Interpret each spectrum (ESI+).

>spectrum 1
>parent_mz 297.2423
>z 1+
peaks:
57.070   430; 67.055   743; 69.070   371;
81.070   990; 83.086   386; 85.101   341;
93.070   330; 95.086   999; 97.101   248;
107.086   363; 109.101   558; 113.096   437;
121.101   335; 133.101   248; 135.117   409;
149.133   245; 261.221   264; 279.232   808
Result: Composition C18H33O3+; not identified further. This scan alone may not settle the call. Elutes at 207 s.
Fragment ions: 57.070 C4H9+; 67.055 C5H7+; 69.070 C5H9+; 81.070 C6H9+; 83.086 C6H11+; 85.101 C6H13+; 93.070 C7H9+; 95.086 C7H11+; 97.101 C7H13+; 107.086 C8H11+; 109.101 C8H13+; 113.096 C7H13O+; 121.101 C9H13+; 133.101 C10H13+; 135.117 C10H15+; 149.133 C11H17+; 261.221 C18H29O+ loss of 2 H2O; 279.232 C18H31O2+ loss of H2O

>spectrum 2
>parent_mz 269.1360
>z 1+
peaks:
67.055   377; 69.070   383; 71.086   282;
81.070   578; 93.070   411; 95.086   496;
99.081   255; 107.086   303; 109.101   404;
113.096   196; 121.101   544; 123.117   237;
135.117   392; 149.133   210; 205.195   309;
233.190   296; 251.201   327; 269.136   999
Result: Tentative composition C12H22NaO5+. This spectrum alone may not be enough to confirm it. Elutes at 208 s.
Fragment ions: 67.055 C5H7+; 69.070 C5H9+; 71.086 C5H11+; 81.070 C6H9+; 93.070 C7H9+; 95.086 C7H11+; 99.081 C6H11O+; 107.086 C8H11+; 109.101 C8H13+; 113.096 C7H13O+; 121.101 C9H13+; 123.117 C9H15+; 135.117 C10H15+; 149.133 C11H17+; 269.136 precursor

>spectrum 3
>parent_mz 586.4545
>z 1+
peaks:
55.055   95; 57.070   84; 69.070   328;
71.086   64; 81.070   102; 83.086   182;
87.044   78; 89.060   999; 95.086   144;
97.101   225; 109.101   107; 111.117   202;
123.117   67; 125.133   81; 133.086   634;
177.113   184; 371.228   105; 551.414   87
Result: Tentatively CCCCCCCCCCCOCCOCCOCCOCCOCCOCCOCCOCCOCCO or a related isomer (C29H60O10, [M+NH4]+). Elutes at 212 s.
Fragment ions: 55.055 C4H7+; 57.070 C4H9+; 69.070 C5H9+; 71.086 C5H11+; 81.070 C6H9+; 83.086 C6H11+; 87.044 C4H7O2+; 89.060 C4H9O2+; 95.086 C7H11+; 97.101 C7H13+; 109.101 C8H13+; 111.117 C8H15+; 123.117 C9H15+; 125.133 C9H17+; 133.086 C6H13O3+; 177.113 C8H17O4+; 371.228 C16H35O9+; 551.414 C29H59O9+ loss of H2O + NH3
Candidates for C29H60O10 [M+NH4]+, with the chance of each: CCCCCCCCCCCC(O)COCCOCCOCCOCCOCCOCCOCCOCCO (in silico): 11%; CCCCCCCCCCCOCCOCCOCCOCCOCCOCCOCCOCCOCCO: 5%; not listed: 84%

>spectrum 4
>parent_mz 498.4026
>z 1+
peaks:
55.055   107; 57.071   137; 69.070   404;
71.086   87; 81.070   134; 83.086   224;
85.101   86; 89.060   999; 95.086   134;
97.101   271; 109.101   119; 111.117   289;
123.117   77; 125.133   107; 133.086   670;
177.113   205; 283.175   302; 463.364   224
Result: Tentatively CCCCCCCCCCCOCCOCCOCCOCCOCCOCCOCCO or a related isomer (C25H52O8, [M+NH4]+). Elutes at 211 s.
Fragment ions: 55.055 C4H7+; 57.071 C4H9+; 69.070 C5H9+; 71.086 C5H11+; 81.070 C6H9+; 83.086 C6H11+; 85.101 C6H13+; 89.060 C4H9O2+; 95.086 C7H11+; 97.101 C7H13+; 109.101 C8H13+; 111.117 C8H15+; 123.117 C9H15+; 125.133 C9H17+; 133.086 C6H13O3+; 177.113 C8H17O4+; 283.175 C12H27O7+; 463.364 C25H51O7+ loss of H2O + NH3
Candidates for C25H52O8 [M+NH4]+, with the chance of each: CCCCCCCCCCCC(O)COCCOCCOCCOCCOCCOCCO (in silico): 10%; CCCCCCCCCCCOCCOCCOCCOCCOCCOCCOCCO: 4%; not listed: 86%

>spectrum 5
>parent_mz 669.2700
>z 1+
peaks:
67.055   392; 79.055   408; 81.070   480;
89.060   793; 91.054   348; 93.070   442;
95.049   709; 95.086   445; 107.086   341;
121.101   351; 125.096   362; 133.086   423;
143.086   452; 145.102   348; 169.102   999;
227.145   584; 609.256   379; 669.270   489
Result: C30H46NaO15+; most likely C30H46O15 as [M+Na]+. No structure assigned. Another ion of the same compound would help confirm this. Elutes at 203 s.
Fragment ions: 67.055 C5H7+; 79.055 C6H7+; 81.070 C6H9+; 89.060 C4H9O2+; 91.054 C7H7+; 93.070 C7H9+; 95.049 C6H7O+; 95.086 C7H11+; 107.086 C8H11+; 121.101 C9H13+; 125.096 C8H13O+; 133.086 C6H13O3+; 143.086 C11H11+; 145.102 C11H13+; 169.102 C13H13+; 227.145 C16H19O+; 669.270 precursor

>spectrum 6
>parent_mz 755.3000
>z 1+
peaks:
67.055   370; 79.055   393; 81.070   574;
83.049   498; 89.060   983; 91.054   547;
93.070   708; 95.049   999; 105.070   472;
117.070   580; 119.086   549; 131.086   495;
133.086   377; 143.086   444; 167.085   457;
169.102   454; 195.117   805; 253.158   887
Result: Tentative formulas, best first: C32H51O20+ 0.62. Top candidate: [M+H]+ of C32H50O20. If C32H51O20+: fragments: 253.158 C18H21O+, 195.117 C15H15+, 169.102 C13H13+, 167.085 C13H11+, 143.086 C11H11+, 133.086 C6H13O3+, 131.086 C10H11+, 119.086 C9H11+, 117.070 C9H9+, 105.070 C8H9+, 95.049 C6H7O+, 93.070 C7H9+, 91.054 C7H7+, 89.060 C4H9O2+, 83.049 C5H7O+, 81.070 C6H9+, 79.055 C6H7+, 67.055 C5H7+. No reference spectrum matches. Elutes at 210 s.

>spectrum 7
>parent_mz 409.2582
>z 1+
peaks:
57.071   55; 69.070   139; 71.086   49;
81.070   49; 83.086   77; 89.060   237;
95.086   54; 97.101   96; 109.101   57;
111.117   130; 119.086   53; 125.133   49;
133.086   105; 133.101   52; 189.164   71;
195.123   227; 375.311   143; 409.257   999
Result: C21H38NaO6+; most likely C21H38O6 as [M+Na]+. No structure assigned. Another ion of the same compound would help confirm this. Elutes at 209 s.
Fragment ions: 57.071 C4H9+; 69.070 C5H9+; 71.086 C5H11+; 81.070 C6H9+; 83.086 C6H11+; 95.086 C7H11+; 97.101 C7H13+; 109.101 C8H13+; 111.117 C8H15+; 119.086 C9H11+; 125.133 C9H17+; 133.101 C10H13+; 189.164 C14H21+; 195.123 C8H19O5+; 409.257 precursor

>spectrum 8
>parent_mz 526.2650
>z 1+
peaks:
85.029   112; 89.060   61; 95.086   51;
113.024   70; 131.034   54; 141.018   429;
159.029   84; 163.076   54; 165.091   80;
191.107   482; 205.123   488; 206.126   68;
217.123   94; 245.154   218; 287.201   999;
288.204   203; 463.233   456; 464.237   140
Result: C26H40NO10+; most likely C26H36O10 as [M+NH4]+. No structure assigned. Class: Prenol lipids. Elutes at 207 s.
Fragment ions: 85.029 C4H5O2+; 89.060 C4H9O2+; 95.086 C7H11+; 113.024 C5H5O3+; 131.034 C5H7O4+; 141.018 C6H5O4+; 159.029 C6H7O5+; 163.076 C10H11O2+; 165.091 C10H13O2+; 191.107 C12H15O2+; 205.123 C13H17O2+; 217.123 C14H17O2+; 245.154 C16H21O2+; 287.201 C19H27O2+; 463.233 C25H35O8+ loss of CH5NO2

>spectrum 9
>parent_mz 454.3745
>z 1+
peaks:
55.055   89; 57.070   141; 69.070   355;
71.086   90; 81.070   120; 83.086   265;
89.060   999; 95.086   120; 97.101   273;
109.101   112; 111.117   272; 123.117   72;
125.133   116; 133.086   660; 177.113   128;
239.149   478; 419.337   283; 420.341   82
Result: C23H52NO7+; most likely C23H48O7 as [M+NH4]+. No structure assigned. Elutes at 212 s.
Fragment ions: 55.055 C4H7+; 57.070 C4H9+; 69.070 C5H9+; 71.086 C5H11+; 81.070 C6H9+; 83.086 C6H11+; 89.060 C4H9O2+; 95.086 C7H11+; 97.101 C7H13+; 109.101 C8H13+; 111.117 C8H15+; 123.117 C9H15+; 125.133 C9H17+; 133.086 C6H13O3+; 177.113 C8H17O4+; 239.149 C10H23O6+; 419.337 C23H47O6+ loss of H2O + NH3

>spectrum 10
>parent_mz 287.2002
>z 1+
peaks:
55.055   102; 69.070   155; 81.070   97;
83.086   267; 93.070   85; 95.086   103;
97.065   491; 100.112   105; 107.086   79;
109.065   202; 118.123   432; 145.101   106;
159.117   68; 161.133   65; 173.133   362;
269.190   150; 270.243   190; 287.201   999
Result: C19H27O2+; most likely C19H26O2 as [M+H]+. No structure assigned. Elutes at 204 s.
Fragment ions: 55.055 C4H7+; 69.070 C5H9+; 81.070 C6H9+; 83.086 C6H11+; 93.070 C7H9+; 95.086 C7H11+; 97.065 C6H9O+; 107.086 C8H11+; 109.065 C7H9O+; 145.101 C11H13+; 159.117 C12H15+; 161.133 C12H17+; 173.133 C13H17+; 269.190 C19H25O+ loss of H2O; 287.201 precursor
Candidates for C19H26O2 [M+H]+, with the chance of each: CC12CCC3C(CCC4=CC(=O)CCC43C)C1=CCC2O: 27%; CC1CC2=CC(=O)CCC2C2CCC3(C)C(=O)CCC3C12: 3%; not listed: 70%

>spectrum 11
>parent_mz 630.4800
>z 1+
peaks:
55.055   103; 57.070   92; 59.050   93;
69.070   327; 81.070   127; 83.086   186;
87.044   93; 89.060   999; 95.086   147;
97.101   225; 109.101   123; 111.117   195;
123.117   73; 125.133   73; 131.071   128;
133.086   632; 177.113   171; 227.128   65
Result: Tentatively CCCCCCCCCCCOCCOCCOCCOCCOCCOCCOCCOCCOCCOCCO or a related isomer (C31H64O11, [M+NH4]+). Elutes at 211 s.
Fragment ions: 55.055 C4H7+; 57.070 C4H9+; 59.050 C3H7O+; 69.070 C5H9+; 81.070 C6H9+; 83.086 C6H11+; 87.044 C4H7O2+; 89.060 C4H9O2+; 95.086 C7H11+; 97.101 C7H13+; 109.101 C8H13+; 111.117 C8H15+; 123.117 C9H15+; 125.133 C9H17+; 131.071 C6H11O3+; 133.086 C6H13O3+; 177.113 C8H17O4+; 227.128 C12H19O4+
Candidates for C31H64O11 [M+NH4]+, with the chance of each: CCCCCCCCCCCC(O)COCCOCCOCCOCCOCCOCCOCCOCCOCCO (in silico): 7%; CCCCCCCCCCCOCCOCCOCCOCCOCCOCCOCCOCCOCCOCCO: 3%; not listed: 90%

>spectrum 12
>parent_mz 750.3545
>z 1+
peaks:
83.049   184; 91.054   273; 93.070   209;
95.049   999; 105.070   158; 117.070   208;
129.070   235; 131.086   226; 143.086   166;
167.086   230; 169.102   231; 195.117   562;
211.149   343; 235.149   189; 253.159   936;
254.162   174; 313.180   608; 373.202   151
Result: C34H56NO17+; most likely C34H52O17 as [M+NH4]+. No structure assigned. Elutes at 209 s.
Fragment ions: 83.049 C5H7O+; 91.054 C7H7+; 93.070 C7H9+; 95.049 C6H7O+; 105.070 C8H9+; 117.070 C9H9+; 129.070 C10H9+; 131.086 C10H11+; 143.086 C11H11+; 167.086 C13H11+; 169.102 C13H13+; 195.117 C15H15+; 211.149 C16H19+; 235.149 C18H19+; 253.159 C18H21O+; 313.180 C20H25O3+; 373.202 C22H29O5+

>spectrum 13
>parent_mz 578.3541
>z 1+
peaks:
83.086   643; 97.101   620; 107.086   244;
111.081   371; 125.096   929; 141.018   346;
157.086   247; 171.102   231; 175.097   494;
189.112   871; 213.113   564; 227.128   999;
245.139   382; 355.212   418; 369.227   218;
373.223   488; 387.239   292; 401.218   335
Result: Tentative composition C28H52NO11+. Elutes at 209 s.
Fragment ions: 83.086 C6H11+; 97.101 C7H13+; 107.086 C8H11+; 111.081 C7H11O+; 125.096 C8H13O+; 141.018 C6H5O4+; 157.086 C8H13O3+; 171.102 C9H15O3+; 175.097 C8H15O4+; 189.112 C9H17O4+; 213.113 C11H17O4+; 227.128 C12H19O4+; 245.139 C12H21O5+; 355.212 C19H31O6+; 369.227 C20H33O6+; 373.223 C19H33O7+; 387.239 C20H35O7+; 401.218 C20H33O8+

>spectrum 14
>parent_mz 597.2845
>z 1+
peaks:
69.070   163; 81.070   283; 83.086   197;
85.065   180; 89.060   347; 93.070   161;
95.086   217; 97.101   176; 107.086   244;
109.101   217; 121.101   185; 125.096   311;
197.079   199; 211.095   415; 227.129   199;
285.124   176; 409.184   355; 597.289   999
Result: Tentative composition C26H49N2O9S2+. This scan alone may not settle the call. Elutes at 207 s.
Fragment ions: 69.070 C5H9+; 81.070 C6H9+; 83.086 C6H11+; 85.065 C5H9O+; 89.060 C4H9O2+; 93.070 C7H9+; 95.086 C7H11+; 97.101 C7H13+; 107.086 C8H11+; 109.101 C8H13+; 121.101 C9H13+; 125.096 C8H13O+; 197.079 C6H17N2OS2+; 211.095 C7H19N2OS2+; 227.129 C12H19O4+; 285.124 C16H17N2O3+; 409.184 C17H33N2O5S2+; 597.289 precursor

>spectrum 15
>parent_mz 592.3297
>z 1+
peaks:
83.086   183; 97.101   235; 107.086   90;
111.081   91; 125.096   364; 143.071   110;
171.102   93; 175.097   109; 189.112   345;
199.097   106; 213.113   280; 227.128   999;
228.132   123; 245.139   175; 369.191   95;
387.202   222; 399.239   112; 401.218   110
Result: Tentative composition C28H50NO12+. Elutes at 206 s.
Fragment ions: 83.086 C6H11+; 97.101 C7H13+; 107.086 C8H11+; 111.081 C7H11O+; 125.096 C8H13O+; 143.071 C7H11O3+; 171.102 C9H15O3+; 175.097 C8H15O4+; 189.112 C9H17O4+; 199.097 C10H15O4+; 213.113 C11H17O4+; 227.128 C12H19O4+; 245.139 C12H21O5+; 369.191 C19H29O7+; 387.202 C19H31O8+; 399.239 C21H35O7+; 401.218 C20H33O8+

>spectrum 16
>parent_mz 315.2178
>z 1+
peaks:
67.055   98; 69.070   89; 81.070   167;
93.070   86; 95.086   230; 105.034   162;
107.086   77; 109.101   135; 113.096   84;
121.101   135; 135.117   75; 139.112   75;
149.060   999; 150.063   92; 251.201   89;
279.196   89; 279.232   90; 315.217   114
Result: C17H31O5+; most likely C17H30O5 as [M+H]+. No structure assigned. Elutes at 210 s.
Fragment ions: 67.055 C5H7+; 69.070 C5H9+; 81.070 C6H9+; 93.070 C7H9+; 95.086 C7H11+; 105.034 C7H5O+; 107.086 C8H11+; 109.101 C8H13+; 113.096 C7H13O+; 121.101 C9H13+; 135.117 C10H15+; 139.112 C9H15O+; 149.060 C9H9O2+; 251.201 C16H27O2+ loss of CH2O2 + H2O; 279.196 C17H27O3+ loss of 2 H2O; 315.217 precursor

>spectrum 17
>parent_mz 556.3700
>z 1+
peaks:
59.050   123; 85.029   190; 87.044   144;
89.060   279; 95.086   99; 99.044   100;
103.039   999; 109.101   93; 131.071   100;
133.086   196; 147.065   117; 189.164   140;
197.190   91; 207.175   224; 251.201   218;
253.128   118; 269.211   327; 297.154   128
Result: By mass alone: 133.086 C6H13O3+, 109.101 C8H13+, 103.039 C4H7O3+, 95.086 C7H11+, 89.060 C4H9O2+, 87.044 C4H7O2+, 85.029 C4H5O2+, 59.050 C3H7O+. Commonly read as 133.086 (polyethylene glycol unit), 89.060 (polyethylene glycol unit), though other structures fit. Tentative formulas, best first: C26H54NO11+ 0.43. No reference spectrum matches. Elutes at 206 s.

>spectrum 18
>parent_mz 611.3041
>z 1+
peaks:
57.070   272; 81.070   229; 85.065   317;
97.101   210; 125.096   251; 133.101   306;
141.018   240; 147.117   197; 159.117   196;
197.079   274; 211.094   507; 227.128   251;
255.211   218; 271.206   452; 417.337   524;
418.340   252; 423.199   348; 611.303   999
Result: Tentative composition C38H43O7+. This scan alone may not settle the call. Elutes at 213 s.
Fragment ions: 57.070 C4H9+; 81.070 C6H9+; 85.065 C5H9O+; 97.101 C7H13+; 125.096 C8H13O+; 133.101 C10H13+; 141.018 C6H5O4+; 147.117 C11H15+; 159.117 C12H15+; 227.128 C12H19O4+; 255.211 C19H27+; 271.206 C19H27O+; 611.303 precursor
Candidates for C38H42O7 [M+H]+, with the chance of each: Blepharocalyxin C, Oc1ccc(C=CC(CC(O)CCc2ccc(O)cc2)C2C(O)CC(CCc3ccc(O)cc3)OC2c2ccc(O)cc2)cc1: 8%; Oc1ccc(C=CC(C(O)CCCc2ccc(O)cc2)C2C(O)CC(CCc3ccc(O)cc3)OC2c2ccc(O)cc2)cc1: 3%; not listed: 89%

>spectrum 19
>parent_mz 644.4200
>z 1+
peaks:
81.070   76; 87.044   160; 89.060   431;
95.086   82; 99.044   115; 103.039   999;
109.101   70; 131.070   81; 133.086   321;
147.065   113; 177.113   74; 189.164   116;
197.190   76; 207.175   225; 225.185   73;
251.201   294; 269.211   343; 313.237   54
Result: Tentative composition C30H62NO13+. Elutes at 206 s.
Fragment ions: 81.070 C6H9+; 87.044 C4H7O2+; 89.060 C4H9O2+; 95.086 C7H11+; 99.044 C5H7O2+; 103.039 C4H7O3+; 109.101 C8H13+; 131.070 C6H11O3+; 133.086 C6H13O3+; 147.065 C6H11O4+; 177.113 C8H17O4+; 189.164 C14H21+; 197.190 C13H25O+; 207.175 C14H23O+; 225.185 C14H25O2+; 251.201 C16H27O2+; 269.211 C16H29O3+; 313.237 C18H33O4+

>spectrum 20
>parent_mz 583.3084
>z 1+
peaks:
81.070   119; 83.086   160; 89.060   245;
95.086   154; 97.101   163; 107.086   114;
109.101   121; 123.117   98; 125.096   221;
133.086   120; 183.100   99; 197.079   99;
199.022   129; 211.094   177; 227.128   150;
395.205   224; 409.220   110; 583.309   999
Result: C28H48NaO11+; most likely C28H48O11 as [M+Na]+. No structure assigned. Another ion of the same compound would help confirm this. Elutes at 210 s.
Fragment ions: 81.070 C6H9+; 83.086 C6H11+; 89.060 C4H9O2+; 95.086 C7H11+; 97.101 C7H13+; 107.086 C8H11+; 109.101 C8H13+; 123.117 C9H15+; 125.096 C8H13O+; 133.086 C6H13O3+; 183.100 C8H16NaO3+; 197.079 C8H14NaO4+; 199.022 C6H8NaO6+; 211.094 C9H16NaO4+; 227.128 C12H19O4+; 409.220 C20H34NaO7+; 583.309 precursor

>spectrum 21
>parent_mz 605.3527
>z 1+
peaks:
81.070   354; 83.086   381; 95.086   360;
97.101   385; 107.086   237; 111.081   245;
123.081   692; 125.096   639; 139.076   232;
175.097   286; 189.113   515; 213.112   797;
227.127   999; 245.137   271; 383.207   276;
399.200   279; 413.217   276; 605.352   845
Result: Tentative composition C30H53O12+. This scan alone may not settle the call. Elutes at 207 s.
Fragment ions: 81.070 C6H9+; 83.086 C6H11+; 95.086 C7H11+; 97.101 C7H13+; 107.086 C8H11+; 111.081 C7H11O+; 123.081 C8H11O+; 125.096 C8H13O+; 139.076 C8H11O2+; 175.097 C8H15O4+; 189.113 C9H17O4+; 213.112 C11H17O4+; 383.207 C20H31O7+; 399.200 C20H31O8+; 413.217 C21H33O8+; 605.352 precursor

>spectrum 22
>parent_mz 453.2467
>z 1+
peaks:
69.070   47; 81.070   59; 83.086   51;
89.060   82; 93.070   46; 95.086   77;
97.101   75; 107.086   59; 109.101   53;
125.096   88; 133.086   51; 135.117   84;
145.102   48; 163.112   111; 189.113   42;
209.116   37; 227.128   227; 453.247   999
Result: Tentative composition C24H37O8+. Another ion of the same compound would help confirm this. Elutes at 203 s.
Fragment ions: 69.070 C5H9+; 81.070 C6H9+; 83.086 C6H11+; 89.060 C4H9O2+; 93.070 C7H9+; 95.086 C7H11+; 97.101 C7H13+; 107.086 C8H11+; 109.101 C8H13+; 125.096 C8H13O+; 133.086 C6H13O3+; 135.117 C10H15+; 145.102 C11H13+; 163.112 C11H15O+; 189.113 C9H17O4+; 227.128 C12H19O4+; 453.247 precursor

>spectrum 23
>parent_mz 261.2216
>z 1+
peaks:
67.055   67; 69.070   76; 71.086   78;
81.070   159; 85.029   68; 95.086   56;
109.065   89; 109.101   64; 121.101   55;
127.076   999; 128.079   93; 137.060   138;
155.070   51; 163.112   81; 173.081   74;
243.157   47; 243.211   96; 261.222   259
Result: Composition C18H29O+; not identified further. Much of the strong signal is not assigned to this ion. Elutes at 211 s.

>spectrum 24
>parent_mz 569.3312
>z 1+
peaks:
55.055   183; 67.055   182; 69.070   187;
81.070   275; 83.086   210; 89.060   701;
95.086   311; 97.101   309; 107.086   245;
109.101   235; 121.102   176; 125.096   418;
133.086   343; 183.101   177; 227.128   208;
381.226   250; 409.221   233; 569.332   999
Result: C28H50NaO10+; most likely C28H50O10 as [M+Na]+. No structure assigned. Another ion of the same compound would help confirm this. Elutes at 212 s.
Fragment ions: 55.055 C4H7+; 67.055 C5H7+; 69.070 C5H9+; 81.070 C6H9+; 83.086 C6H11+; 89.060 C4H9O2+; 95.086 C7H11+; 97.101 C7H13+; 107.086 C8H11+; 109.101 C8H13+; 121.102 C9H13+; 125.096 C8H13O+; 133.086 C6H13O3+; 227.128 C12H19O4+; 409.221 C20H34NaO7+; 569.332 precursor

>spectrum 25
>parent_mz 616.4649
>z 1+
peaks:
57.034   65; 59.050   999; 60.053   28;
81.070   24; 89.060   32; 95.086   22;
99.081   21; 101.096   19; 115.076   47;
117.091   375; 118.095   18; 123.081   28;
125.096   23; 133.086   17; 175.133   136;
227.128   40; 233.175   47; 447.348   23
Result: Likely PPG (10), CC(O)COC(C)COC(C)COC(C)COC(C)COC(C)COC(C)COC(C)COC(C)COC(C)CO (C30H62O11, [M+NH4]+). Elutes at 211 s.
Fragment ions: 57.034 C3H5O+; 59.050 C3H7O+; 115.076 C6H11O2+; 117.091 C6H13O2+; 175.133 C9H19O3+; 227.128 C12H19O4+; 233.175 C12H25O4+
Candidates for C30H62O11 [M+NH4]+, with the chance of each: PPG (10), CC(O)COC(C)COC(C)COC(C)COC(C)COC(C)COC(C)COC(C)COC(C)COC(C)CO: 80%; CC(O)COC(C)COC(C)COC(C)COC(C)COCC(C)OCC(C)OCC(C)OCC(C)OCC(C)O: 6%; not listed: 14%

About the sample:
Sample origin: Homo sapiens
Mass spectrometer: Q Exactive
Sample: extract: ethanol-water (9:1); method: C18 reverse phase, positive ESI, Q Exactive; time: day 4; material: feces
Tags: SEED, untargeted metabolomics, fecal
Accession: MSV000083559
